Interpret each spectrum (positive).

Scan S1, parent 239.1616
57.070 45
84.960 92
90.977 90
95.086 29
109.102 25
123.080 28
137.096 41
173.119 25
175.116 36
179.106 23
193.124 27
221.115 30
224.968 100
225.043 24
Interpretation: Unknown. Elutes at 13.6 min.

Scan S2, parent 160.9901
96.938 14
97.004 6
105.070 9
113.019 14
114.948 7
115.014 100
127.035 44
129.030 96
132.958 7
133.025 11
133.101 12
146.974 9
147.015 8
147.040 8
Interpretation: Likely magnesium adduct ion: MgC7H5OS+. Confidence 0.63. Elutes at 13.5 min.

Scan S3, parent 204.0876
55.055 50 C4H7+
57.070 12 C4H9+
72.081 13 C4H10N+
86.096 13 C5H12N+
89.042 43 C4H9S+
96.963 31
128.143 29 C8H18N+ (loss of CS2)
130.069 15 C6H12NS+ (loss of C3H6S)
140.952 16
148.025 9 C5H10NS2+ (loss of C4H8)
158.963 37
172.979 8
190.996 15
204.087 100 precursor
Interpretation: Composition C9H18NS2+; not identified further. A better scan would help confirm this. Confidence 0.92. Elutes at 13.6 min.

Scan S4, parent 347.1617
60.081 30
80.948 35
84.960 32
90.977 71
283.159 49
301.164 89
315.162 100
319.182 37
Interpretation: Composition C18H28KO4+; not identified further. Another ion of the same compound would help confirm this. Elutes at 13.6 min.

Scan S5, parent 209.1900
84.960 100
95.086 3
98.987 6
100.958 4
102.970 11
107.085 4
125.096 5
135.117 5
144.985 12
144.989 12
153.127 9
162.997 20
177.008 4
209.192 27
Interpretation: Composition C14H25O+; not identified further. A better scan would help confirm this. Some main peaks are unassigned, so the spectrum may be mixed. Elutes at 13.5 min.

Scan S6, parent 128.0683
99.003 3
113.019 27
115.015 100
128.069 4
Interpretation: Composition C4H11NNaO2+; not identified further. Another ion of the same compound would help confirm this. Some main peaks are unassigned, so the spectrum may be mixed. Elutes at 13.6 min.

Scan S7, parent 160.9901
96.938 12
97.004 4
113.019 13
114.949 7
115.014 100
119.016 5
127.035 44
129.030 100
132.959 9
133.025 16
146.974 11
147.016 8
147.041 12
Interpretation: Likely magnesium adduct ion: MgC7H5OS+. Confidence 0.63. Elutes at 13.6 min.

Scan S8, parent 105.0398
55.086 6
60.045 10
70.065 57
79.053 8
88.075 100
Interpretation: No annotation. Elutes at 13.6 min.

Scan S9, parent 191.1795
83.086 9 C6H11+
83.930 9
107.086 16 C8H11+ (loss of C6H12)
115.966 9
115.980 5
119.086 6 C9H11+ (loss of C5H12)
121.101 21 C9H13+ (loss of C5H10)
127.956 16
135.117 100 C10H15+ (loss of C4H8)
144.959 5
145.966 48
149.132 11 C11H17+ (loss of C3H6)
163.977 30
191.182 35
Interpretation: Ion formula probably C14H23+. Confidence 0.56. Elutes at 13.5 min.

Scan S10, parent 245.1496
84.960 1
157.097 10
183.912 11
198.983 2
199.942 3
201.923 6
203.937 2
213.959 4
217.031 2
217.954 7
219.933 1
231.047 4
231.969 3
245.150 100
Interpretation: Unassigned. Elutes at 13.5 min.

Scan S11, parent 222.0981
55.054 4
57.070 24 C4H9+
59.990 11 CH2NS+
89.042 4 C4H9S+
116.053 71 C5H10NS+
128.144 4 C8H18N+ (loss of CH2OS2)
172.115 100 C9H18NS+ (loss of H2OS)
176.115 3
204.086 10
222.096 24 precursor
Interpretation: Tentatively hydroxy N,N-dibutylcarbamodithioate, CCCCN(CCCC)C(=S)SO (C9H19NOS2, [M+H]+). Class: Organonitrogen compounds. Confidence 0.60. Elutes at 13.6 min.
Structure candidates for C9H19NOS2 [M+H]+, most likely first: hydroxy N,N-dibutylcarbamodithioate, CCCCN(CCCC)C(=S)SO: 0.60; not listed: 0.40

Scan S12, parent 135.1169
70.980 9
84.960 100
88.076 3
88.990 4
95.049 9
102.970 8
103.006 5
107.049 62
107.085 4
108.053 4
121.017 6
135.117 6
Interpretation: Composition C10H15+; not identified further. A better scan would help confirm this. Some main peaks are unassigned, so the spectrum may be mixed. Elutes at 13.5 min.

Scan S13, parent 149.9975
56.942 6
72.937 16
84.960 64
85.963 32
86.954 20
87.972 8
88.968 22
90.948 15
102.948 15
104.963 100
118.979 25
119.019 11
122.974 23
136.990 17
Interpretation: Likely inorganic or metal-containing ion. Confidence 0.80. Elutes at 13.6 min.

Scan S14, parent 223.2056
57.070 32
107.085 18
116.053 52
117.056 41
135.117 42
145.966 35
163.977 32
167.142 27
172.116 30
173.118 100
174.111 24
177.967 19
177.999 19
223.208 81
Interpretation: Composition C15H27O+; not identified further. A better scan would help confirm this. Elutes at 13.6 min.

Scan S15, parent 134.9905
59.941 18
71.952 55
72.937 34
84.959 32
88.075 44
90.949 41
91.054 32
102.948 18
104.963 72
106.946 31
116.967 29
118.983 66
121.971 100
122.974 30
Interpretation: Likely inorganic or metal-containing ion. Confidence 0.80. Elutes at 13.6 min.

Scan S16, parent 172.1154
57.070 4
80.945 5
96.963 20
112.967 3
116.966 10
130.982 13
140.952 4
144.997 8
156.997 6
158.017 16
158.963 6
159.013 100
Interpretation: Composition C9H18NS+; not identified further. Possibly formed in the source. Some main peaks are unassigned, so the spectrum may be mixed. Elutes at 13.6 min.

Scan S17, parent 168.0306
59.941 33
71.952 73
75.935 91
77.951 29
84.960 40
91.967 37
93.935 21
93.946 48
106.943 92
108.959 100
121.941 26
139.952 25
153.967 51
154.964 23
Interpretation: Likely inorganic or metal-containing ion. Confidence 0.80. Elutes at 13.6 min.

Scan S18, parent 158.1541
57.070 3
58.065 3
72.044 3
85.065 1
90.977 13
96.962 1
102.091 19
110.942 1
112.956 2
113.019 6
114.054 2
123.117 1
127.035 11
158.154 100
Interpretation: Ion formula probably C9H20NO+. Elutes at 13.6 min.

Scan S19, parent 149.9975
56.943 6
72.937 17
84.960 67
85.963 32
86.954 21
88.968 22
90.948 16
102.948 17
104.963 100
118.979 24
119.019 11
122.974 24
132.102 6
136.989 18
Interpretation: Likely inorganic or metal-containing ion. Confidence 0.80. Elutes at 13.6 min.

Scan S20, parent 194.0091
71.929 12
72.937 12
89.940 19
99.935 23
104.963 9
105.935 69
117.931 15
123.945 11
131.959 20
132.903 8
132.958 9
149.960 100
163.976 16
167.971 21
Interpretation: Likely inorganic or metal-containing ion. Confidence 0.80. Elutes at 13.6 min.

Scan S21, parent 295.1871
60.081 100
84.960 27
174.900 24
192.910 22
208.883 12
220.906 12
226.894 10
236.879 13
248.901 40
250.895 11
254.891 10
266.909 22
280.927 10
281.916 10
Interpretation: Ion formula probably C12H27N2O6+. This spectrum alone may not be enough to confirm it. Some main peaks are unassigned, so the spectrum may be mixed. Elutes at 13.6 min.

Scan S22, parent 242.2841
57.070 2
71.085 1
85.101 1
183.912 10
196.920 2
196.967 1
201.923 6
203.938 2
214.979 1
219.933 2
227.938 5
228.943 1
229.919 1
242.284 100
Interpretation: Ion formula probably C16H36N+. Elutes at 13.6 min.

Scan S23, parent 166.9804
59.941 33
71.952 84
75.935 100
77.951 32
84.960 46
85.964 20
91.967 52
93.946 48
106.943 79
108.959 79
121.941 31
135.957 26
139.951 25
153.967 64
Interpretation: Likely inorganic or metal-containing ion. Confidence 0.80. Elutes at 13.6 min.

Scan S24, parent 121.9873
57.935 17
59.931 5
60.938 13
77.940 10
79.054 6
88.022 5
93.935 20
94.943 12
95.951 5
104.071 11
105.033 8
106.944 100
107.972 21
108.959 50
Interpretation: Likely inorganic or metal-containing ion. Confidence 0.80. Elutes at 13.6 min.

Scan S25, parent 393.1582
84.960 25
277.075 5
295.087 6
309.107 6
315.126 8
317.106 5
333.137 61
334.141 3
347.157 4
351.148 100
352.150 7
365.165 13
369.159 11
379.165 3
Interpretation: Mass differences fit C2H2O to 351.148, C2H4O2 to 333.137. Elutes at 13.6 min.

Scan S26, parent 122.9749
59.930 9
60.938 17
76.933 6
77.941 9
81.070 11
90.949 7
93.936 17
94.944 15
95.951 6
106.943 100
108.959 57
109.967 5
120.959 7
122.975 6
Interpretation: Likely inorganic or metal-containing ion. Confidence 0.80. Elutes at 13.6 min.

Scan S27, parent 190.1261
57.070 4 C4H9+
78.001 7 CH4NOS+
84.960 6
86.096 3 C5H12N+
121.102 3 C9H13+ (loss of H7NOS)
134.063 20 C5H12NOS+ (loss of C4H8)
135.117 12
143.940 2
143.972 3
144.937 2
148.079 2 C6H14NOS+ (loss of C3H6)
161.982 3
163.026 4
190.126 100 precursor
Interpretation: Ion formula probably C9H20NOS+. Confidence 0.86. Elutes at 13.6 min.

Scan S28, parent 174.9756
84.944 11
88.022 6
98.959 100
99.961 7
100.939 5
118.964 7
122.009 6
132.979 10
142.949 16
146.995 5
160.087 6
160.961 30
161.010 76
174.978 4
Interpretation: Likely inorganic or metal-containing ion. Confidence 0.80. Elutes at 13.6 min.

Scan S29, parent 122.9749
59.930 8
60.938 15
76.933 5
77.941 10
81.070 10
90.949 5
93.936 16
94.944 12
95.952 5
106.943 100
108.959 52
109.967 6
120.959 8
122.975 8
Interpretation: Likely inorganic or metal-containing ion. Confidence 0.80. Elutes at 13.6 min.

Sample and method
Organism or sample type: Mus musculus
Instrument: Q Exactive HF
Study design: Metabolomic profiling of mouse pancreatic islets exposed to inorganic arsenic and its metabolites to find metabolic pathways linked to impaired insulin secretion and diabetes.
Material: pancreatic islets
Title: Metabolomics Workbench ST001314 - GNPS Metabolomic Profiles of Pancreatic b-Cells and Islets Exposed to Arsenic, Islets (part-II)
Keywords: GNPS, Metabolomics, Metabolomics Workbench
